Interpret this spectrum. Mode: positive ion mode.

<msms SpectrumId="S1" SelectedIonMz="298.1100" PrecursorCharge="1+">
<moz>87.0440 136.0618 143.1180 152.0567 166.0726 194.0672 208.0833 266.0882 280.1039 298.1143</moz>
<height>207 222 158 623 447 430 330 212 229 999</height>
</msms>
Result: Low-mass fragments fit 87.0440 C4H7O2+. tR 28 s.

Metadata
Source given for the study: environmental samples
Acquired on: Q Exactive
Preparation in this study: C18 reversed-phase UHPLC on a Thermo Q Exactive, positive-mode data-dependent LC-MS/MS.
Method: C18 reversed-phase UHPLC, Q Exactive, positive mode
Study: EMP 500 Metabolomics
